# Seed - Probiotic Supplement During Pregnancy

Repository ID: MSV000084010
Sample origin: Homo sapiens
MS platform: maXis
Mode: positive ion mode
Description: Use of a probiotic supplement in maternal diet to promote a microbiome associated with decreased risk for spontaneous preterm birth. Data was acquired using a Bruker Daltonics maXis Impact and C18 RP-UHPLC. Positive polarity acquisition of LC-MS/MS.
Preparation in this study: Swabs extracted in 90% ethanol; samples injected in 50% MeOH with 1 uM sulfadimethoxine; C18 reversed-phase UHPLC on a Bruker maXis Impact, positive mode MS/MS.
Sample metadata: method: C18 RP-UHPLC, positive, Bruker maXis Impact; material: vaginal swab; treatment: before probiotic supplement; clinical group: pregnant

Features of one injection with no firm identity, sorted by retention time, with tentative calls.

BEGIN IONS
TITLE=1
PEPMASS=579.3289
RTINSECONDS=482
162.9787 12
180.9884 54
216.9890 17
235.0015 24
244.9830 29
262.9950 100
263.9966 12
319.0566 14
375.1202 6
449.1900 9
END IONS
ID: Ion formula probably C28H52O10P+.

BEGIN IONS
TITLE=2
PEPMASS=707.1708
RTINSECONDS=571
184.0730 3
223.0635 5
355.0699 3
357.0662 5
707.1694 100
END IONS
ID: Reads as siloxane background ion. This scan alone may not settle the call.

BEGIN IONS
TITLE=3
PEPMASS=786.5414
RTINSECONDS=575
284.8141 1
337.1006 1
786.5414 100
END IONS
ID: Ion formula probably C44H78NNaO7P+. Another ion of the same compound would help confirm this.

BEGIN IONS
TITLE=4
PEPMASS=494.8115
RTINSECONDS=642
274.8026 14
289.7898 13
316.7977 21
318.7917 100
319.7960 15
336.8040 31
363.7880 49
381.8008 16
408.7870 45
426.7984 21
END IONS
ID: Reads as inorganic or metal-containing ion.

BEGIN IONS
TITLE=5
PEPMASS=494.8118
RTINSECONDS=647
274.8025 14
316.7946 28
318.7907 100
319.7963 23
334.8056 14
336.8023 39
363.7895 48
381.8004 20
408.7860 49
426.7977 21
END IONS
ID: Reads as inorganic or metal-containing ion.

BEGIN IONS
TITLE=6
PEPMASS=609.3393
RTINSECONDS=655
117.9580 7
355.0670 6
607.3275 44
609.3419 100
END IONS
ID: Reads as siloxane background ion. This scan alone may not settle the call.

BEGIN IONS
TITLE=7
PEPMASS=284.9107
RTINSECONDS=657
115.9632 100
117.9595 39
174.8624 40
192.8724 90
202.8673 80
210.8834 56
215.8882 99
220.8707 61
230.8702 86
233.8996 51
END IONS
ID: Reads as inorganic or metal-containing ion.

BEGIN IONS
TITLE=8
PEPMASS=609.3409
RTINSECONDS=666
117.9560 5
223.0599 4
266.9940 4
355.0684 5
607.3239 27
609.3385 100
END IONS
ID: Ion formula probably C34H50NaO8+. This scan alone may not settle the call.

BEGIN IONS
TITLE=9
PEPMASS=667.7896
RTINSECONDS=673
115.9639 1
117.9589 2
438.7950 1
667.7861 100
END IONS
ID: Reads as inorganic or metal-containing ion. This scan alone may not settle the call.

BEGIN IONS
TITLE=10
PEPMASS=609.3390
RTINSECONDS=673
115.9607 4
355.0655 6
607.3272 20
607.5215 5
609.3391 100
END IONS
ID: Ion formula probably C34H50NaO8+. This scan alone may not settle the call.

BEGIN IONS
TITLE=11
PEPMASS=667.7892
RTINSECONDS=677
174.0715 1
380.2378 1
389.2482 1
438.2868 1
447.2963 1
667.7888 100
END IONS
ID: Reads as inorganic or metal-containing ion. This scan alone may not settle the call.

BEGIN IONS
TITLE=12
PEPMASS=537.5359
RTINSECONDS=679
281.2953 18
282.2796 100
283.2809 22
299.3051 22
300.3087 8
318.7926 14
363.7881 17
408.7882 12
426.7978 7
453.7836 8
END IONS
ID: [M+H]+ of C34H68N2O2; a weak lead is N-[2-(hexadecanoylamino)ethyl]hexadecanamide, CCCCCCCCCCCCCCCC(=O)NCCNC(=O)CCCCCCCCCCCCCCC or something close to it.
Ranked candidates for C34H68N2O2 [M+H]+: 65% N-[2-(hexadecanoylamino)ethyl]hexadecanamide, CCCCCCCCCCCCCCCC(=O)NCCNC(=O)CCCCCCCCCCCCCCC; 35% not listed
Assigned peaks: m/z 299.3051 C18H39N2O+; m/z 282.2796 C18H36NO+; m/z 281.2953 C18H37N2+

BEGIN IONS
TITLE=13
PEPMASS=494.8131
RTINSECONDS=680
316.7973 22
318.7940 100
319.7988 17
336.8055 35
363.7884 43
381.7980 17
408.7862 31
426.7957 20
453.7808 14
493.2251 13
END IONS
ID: Reads as inorganic or metal-containing ion.

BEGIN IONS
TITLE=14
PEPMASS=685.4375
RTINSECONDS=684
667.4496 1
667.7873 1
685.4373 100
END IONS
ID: Ion formula probably C42H63NaO4P+. Another ion of the same compound would help confirm this.

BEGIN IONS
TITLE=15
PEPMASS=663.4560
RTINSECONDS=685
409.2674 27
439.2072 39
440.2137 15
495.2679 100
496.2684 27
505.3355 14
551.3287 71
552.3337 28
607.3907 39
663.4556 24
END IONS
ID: Ion formula probably C42H64O4P+. This scan alone may not settle the call.
